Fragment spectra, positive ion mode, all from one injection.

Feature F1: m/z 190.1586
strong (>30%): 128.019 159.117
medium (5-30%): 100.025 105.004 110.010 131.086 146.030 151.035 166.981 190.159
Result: The ion is C13H20N+. Much of the strong signal is not assigned to this ion. tR 7.8 min.

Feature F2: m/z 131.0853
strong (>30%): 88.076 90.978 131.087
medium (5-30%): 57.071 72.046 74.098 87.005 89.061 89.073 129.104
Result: Low-mass fragments fit 57.071 C4H9+. tR 7.0 min.

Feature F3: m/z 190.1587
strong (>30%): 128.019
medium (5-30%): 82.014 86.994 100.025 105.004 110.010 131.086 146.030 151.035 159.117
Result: The ion is C13H20N+. Much of the strong signal is not assigned to this ion. tR 10.6 min.

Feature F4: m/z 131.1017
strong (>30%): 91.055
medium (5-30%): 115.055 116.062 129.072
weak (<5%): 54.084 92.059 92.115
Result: No confident match or formula. tR 5.6 min.

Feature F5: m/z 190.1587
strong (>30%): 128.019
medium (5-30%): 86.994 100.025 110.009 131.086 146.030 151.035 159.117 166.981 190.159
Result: The ion is C13H20N+. Much of the strong signal is not assigned to this ion. tR 8.7 min.

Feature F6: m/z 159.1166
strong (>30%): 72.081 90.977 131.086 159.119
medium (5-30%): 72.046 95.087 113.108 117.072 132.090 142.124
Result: Best ion formula, uncertain: C12H15+. tR 6.9 min.

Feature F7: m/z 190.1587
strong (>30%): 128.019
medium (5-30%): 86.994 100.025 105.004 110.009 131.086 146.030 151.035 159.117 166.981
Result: The ion is C13H20N+. Much of the strong signal is not assigned to this ion. tR 9.2 min.

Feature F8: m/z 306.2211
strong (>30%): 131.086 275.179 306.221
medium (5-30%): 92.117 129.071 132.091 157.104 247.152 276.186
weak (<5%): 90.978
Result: Best ion formula, uncertain: C22H28N+. Confidence 0.68. tR 11.1 min.
Peak assignments: 129.071: C10H9+; 131.086: C10H11+; 275.179: C21H23+; 306.221: precursor

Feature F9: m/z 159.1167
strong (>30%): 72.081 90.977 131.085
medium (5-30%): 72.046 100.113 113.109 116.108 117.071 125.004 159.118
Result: Best ion formula, uncertain: C12H15+. Much of the strong signal is not assigned to this ion. tR 7.8 min.

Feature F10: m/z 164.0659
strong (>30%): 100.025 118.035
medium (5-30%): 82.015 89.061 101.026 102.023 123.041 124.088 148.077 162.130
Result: Probably not a sample metabolite as such: magnesium adduct ion, MgC6H10N3O+. This scan alone may not settle the call. Confidence 0.85. tR 5.6 min.

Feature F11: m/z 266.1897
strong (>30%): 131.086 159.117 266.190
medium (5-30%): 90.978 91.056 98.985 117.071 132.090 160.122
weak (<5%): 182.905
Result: Best ion formula, uncertain: C19H24N+. Confidence 0.62. tR 8.5 min.
Peak assignments: 91.056: C7H7+; 117.071: C9H9+; 131.086: C10H11+; 159.117: C12H15+; 266.190: precursor

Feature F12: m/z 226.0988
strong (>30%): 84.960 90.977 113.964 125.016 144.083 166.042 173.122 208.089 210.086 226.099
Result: C12H17ClNO+; most likely C12H16ClNO as [M+H]+. No structure assigned. Much of the strong signal is not assigned to this ion. tR 5.5 min.

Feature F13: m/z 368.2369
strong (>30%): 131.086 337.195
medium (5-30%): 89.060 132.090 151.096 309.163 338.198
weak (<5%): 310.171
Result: Ranked ion formulas (unconfirmed): C19H34N3O2S+ (score 0.16, explains 69%). Losses from the precursor: CH5N to 337.195, C3H9N to 309.163. Low-mass fragments fit 89.060 C4H9O2+. tR 11.5 min.

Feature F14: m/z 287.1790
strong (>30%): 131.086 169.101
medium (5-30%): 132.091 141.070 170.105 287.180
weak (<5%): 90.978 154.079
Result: Ranked ion formulas (unconfirmed): C22H23+ (score 0.87, explains 75%); C14H27N2O2S+ (score 0.11, explains 76%). If C22H23+: fragments: 169.101 C13H13+, 141.070 C11H9+, 131.086 C10H11+. tR 11.1 min.

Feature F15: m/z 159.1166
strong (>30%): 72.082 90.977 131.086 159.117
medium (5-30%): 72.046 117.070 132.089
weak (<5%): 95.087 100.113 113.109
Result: Best ion formula, uncertain: C12H15+. Confidence 0.62. tR 6.2 min.
Peak assignments: 117.070: C9H9+; 131.086: C10H11+; 159.117: precursor

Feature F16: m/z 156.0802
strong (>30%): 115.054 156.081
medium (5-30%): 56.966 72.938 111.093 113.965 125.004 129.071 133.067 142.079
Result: Best ion formula, uncertain: C11H10N+. Confidence 0.60. tR 5.6 min.
Peak assignments: 115.054: C9H7+; 129.071: C10H9+; 156.081: precursor

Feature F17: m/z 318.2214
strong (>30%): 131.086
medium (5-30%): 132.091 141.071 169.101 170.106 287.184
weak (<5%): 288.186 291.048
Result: Best ion formula, uncertain: C23H28N+. Confidence 0.65. tR 11.1 min.
Peak assignments: 131.086: C10H11+; 141.071: C11H9+; 169.101: C13H13+

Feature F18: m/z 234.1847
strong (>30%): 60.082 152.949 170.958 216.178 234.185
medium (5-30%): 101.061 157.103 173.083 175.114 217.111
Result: Low-mass fragments fit 60.082 C3H10N+. tR 5.3 min.

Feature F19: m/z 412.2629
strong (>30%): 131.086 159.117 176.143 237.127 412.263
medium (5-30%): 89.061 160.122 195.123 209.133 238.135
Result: Ranked ion formulas (unconfirmed): C21H38N3O3S+ (score 0.15, explains 98%). Low-mass fragments fit 89.061 C4H9O2+. Commonly read as 89.061 (polyethylene glycol unit), though other structures fit. tR 11.5 min.

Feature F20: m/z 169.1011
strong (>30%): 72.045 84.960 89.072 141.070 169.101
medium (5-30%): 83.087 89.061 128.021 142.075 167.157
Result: Losses from the precursor: C2H4 to 141.070. tR 11.2 min.

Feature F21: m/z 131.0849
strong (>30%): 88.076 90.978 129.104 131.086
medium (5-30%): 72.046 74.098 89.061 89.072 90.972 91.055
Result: Low-mass fragments fit 91.055 C7H7+. Commonly read as 91.055 (benzyl or tropylium), though other structures fit. tR 10.7 min.

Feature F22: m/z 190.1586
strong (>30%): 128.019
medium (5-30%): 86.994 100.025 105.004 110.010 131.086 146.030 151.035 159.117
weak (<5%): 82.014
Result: The ion is C13H20N+. Much of the strong signal is not assigned to this ion. tR 9.8 min.

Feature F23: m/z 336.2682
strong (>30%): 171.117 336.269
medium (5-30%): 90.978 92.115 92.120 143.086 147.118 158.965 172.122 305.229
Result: Best ion formula, uncertain: C24H34N+. Confidence 0.63. tR 11.5 min.
Peak assignments: 143.086: C11H11+; 147.118: C11H15+; 171.117: C13H15+; 305.229: C23H29+; 336.269: precursor

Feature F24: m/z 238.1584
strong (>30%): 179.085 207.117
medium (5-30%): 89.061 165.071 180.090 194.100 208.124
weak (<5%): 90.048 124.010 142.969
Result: Ranked ion formulas (unconfirmed): C17H20N+ (score 0.93, explains 57%). If right, neutral C17H19N, [M+H]+. If C17H20N+: main product ions: 207.117 C16H15+, 179.085 C14H11+, 165.071 C13H9+. Losses from the precursor: CH5N to 207.117, C3H9N to 179.085. tR 7.3 min.

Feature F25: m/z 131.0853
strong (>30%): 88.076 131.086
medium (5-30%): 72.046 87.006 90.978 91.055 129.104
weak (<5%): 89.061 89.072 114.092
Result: Low-mass fragments fit 91.055 C7H7+. Commonly read as 91.055 (benzyl or tropylium), though other structures fit. tR 5.9 min.

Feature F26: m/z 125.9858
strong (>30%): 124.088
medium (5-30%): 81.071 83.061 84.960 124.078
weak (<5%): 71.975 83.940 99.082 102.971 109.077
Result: Not annotated. tR 5.7 min.

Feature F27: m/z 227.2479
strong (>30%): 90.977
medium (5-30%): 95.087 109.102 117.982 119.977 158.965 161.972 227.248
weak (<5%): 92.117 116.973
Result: No confident match or formula. tR 11.5 min.

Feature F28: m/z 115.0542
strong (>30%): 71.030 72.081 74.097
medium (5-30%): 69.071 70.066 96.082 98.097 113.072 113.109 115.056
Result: Unassigned. tR 5.3 min.

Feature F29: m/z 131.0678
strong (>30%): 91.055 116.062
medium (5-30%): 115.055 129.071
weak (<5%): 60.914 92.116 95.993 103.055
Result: No annotation. tR 5.6 min.

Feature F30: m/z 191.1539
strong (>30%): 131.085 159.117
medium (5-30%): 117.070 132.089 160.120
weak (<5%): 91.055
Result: C12H19N2+; most likely C12H18N2 as [M+H]+. No structure assigned. tR 5.6 min.

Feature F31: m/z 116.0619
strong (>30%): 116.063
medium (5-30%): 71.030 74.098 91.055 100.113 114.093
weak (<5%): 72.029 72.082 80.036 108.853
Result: Unknown. tR 5.6 min.

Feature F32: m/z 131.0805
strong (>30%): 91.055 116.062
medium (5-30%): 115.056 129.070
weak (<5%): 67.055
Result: Not annotated. tR 5.6 min.

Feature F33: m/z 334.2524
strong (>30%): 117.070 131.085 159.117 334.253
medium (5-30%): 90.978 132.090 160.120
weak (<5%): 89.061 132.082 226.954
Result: Best ion formula, uncertain: C24H32N+. Confidence 0.75. tR 11.3 min.
Peak assignments: 117.070: C9H9+; 131.085: C10H11+; 159.117: C12H15+; 334.253: precursor

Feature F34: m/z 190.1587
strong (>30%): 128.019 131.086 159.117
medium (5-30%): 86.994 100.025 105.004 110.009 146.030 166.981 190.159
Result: The ion is C13H20N+. Much of the strong signal is not assigned to this ion. tR 7.3 min.

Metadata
Species named by the depositors: Law enforcement seizures, Powder
Material: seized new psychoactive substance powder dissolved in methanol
Extract: methanol
Data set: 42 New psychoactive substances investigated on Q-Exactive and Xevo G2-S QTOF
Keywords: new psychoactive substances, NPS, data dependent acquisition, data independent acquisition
